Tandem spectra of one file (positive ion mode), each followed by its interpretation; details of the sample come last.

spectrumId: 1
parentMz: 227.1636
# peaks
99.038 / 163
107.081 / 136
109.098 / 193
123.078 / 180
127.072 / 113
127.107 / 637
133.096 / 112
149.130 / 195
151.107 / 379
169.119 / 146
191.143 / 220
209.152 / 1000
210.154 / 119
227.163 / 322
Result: C13H23O3+; most likely C13H22O3 as [M+H]+. No structure assigned. Some main peaks are unassigned, so the spectrum may be mixed. Retention time: 2.7 min.

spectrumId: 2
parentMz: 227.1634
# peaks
99.041 / 120
109.097 / 354
123.077 / 154
125.092 / 200
127.108 / 677
133.098 / 126
149.131 / 136 = C11H17+
151.110 / 378 = C10H15O+
167.140 / 100
169.120 / 130
173.130 / 134 = C13H17+
191.143 / 208 = C13H19O+
209.154 / 1000 = C13H21O2+
227.163 / 572 = precursor
Result: C13H23O3+; most likely C13H22O3 as [M+H]+. No structure assigned. A better scan would help confirm this. Retention time: 2.7 min.

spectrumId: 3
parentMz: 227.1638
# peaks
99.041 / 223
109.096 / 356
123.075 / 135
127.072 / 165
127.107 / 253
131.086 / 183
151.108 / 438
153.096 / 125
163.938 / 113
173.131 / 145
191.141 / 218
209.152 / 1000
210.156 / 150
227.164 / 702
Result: Composition C13H23O3+; not identified further. Some main peaks are unassigned, so the spectrum may be mixed. Retention time: 2.8 min.

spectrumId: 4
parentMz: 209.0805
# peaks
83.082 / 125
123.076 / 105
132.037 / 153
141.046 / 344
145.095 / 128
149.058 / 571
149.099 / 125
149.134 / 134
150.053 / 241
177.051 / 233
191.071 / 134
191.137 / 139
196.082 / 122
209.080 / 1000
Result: Tentative composition C11H13O4+. Some main peaks are unassigned, so the spectrum may be mixed. Retention time: 2.8 min.

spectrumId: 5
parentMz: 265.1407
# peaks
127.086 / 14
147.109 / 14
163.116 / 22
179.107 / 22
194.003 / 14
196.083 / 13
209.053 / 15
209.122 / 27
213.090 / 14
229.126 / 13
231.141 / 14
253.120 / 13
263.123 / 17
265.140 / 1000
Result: Tentative composition C15H21O4+. A better scan would help confirm this. Retention time: 2.8 min.

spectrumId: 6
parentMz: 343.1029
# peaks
81.026 / 57
137.056 / 65
155.068 / 99 = C8H11O3+
163.072 / 799
164.074 / 70
181.048 / 1000 = C9H9O4+
199.056 / 84
267.157 / 65
309.168 / 61
325.093 / 244 = C15H17O8+
326.102 / 65
341.195 / 65
341.264 / 73
343.099 / 94 = precursor
Result: Tentative composition C15H19O9+. A better scan would help confirm this. Retention time: 2.9 min.

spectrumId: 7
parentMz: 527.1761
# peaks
153.050 / 28
181.048 / 1000 = C9H9O4+
182.052 / 79
185.079 / 279 = C9H13O4+
186.081 / 22
199.059 / 104 = C9H11O5+
325.091 / 87 = C15H17O8+
343.102 / 172 = C15H19O9+
344.104 / 31
524.280 / 23
Result: Tentatively COc1cc(C(=O)OCC2OC(Oc3cc(OC)c(OC)c(OC)c3)C(O)C(O)C2O)cc(OC)c1O or a related isomer (C24H30O13, [M+H]+). Retention time: 2.9 min.
Candidates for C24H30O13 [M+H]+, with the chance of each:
  COc1cc(C(=O)OCC2OC(Oc3cc(OC)c(OC)c(OC)c3)C(O)C(O)C2O)cc(OC)c1O, p=0.12
  COc1cc(OC)c(OC2OC(COC(=O)c3cc(OC)c(O)c(OC)c3)C(O)C(O)C2O)c(OC)c1 (in silico), p=0.04
  something else, p=0.84

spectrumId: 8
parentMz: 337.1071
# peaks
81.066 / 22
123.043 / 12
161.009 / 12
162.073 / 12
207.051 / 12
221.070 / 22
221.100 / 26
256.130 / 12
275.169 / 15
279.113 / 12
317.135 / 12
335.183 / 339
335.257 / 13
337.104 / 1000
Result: Tentative composition C18H18NaO5+. Another ion of the same compound would help confirm this. Retention time: 3.0 min.

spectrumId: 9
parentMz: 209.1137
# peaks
95.080 / 139
99.041 / 81 = C3H8NaO2+
105.025 / 245
133.101 / 105 = C10H13+
143.999 / 84
148.121 / 81
149.058 / 749 = C7H10NaO2+
167.067 / 87 = C7H12NaO3+
179.090 / 124
181.084 / 164 = C8H14NaO3+
187.019 / 124
191.124 / 84
200.110 / 84
209.114 / 1000 = precursor
Result: Tentative composition C10H18NaO3+. A better scan would help confirm this. Retention time: 3.1 min.

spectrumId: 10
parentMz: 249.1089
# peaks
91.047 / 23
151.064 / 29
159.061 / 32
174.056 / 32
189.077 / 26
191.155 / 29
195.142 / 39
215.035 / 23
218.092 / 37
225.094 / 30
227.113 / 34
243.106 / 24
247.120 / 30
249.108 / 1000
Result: Composition C12H18NaO4+; not identified further. Another ion of the same compound would help confirm this. Retention time: 3.1 min.

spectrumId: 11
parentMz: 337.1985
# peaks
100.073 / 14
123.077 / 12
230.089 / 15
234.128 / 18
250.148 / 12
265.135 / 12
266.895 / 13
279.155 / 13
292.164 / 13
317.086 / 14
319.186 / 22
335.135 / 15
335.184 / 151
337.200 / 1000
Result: Neutral losses: H2O to 319.186. Formula: undetermined. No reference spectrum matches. Retention time: 3.2 min.

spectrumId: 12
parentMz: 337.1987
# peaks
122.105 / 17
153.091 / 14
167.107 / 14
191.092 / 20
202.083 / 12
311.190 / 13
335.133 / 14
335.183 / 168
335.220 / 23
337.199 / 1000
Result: Tentative composition C17H30NaO5+. Retention time: 3.2 min.

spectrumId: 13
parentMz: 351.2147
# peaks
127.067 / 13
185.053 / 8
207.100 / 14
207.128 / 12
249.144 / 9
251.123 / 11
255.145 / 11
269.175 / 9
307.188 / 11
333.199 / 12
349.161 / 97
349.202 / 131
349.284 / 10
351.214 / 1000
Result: Tentative composition C18H32NaO5+. A better scan would help confirm this. Retention time: 3.2 min.

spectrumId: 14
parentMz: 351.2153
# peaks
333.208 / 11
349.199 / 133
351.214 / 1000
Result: Tentative composition C18H32NaO5+. Retention time: 3.2 min.

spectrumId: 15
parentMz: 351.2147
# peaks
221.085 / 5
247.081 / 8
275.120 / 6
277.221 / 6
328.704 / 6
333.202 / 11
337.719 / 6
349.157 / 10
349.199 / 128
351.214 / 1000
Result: C18H32NaO5+; most likely C18H32O5 as [M+Na]+. No structure assigned. Retention time: 3.2 min.

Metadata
Organism or sample type: Homo sapiens
Acquired on: maXis
This injection: clinical group: healthy; material: skin
Title: DrugMetabolism
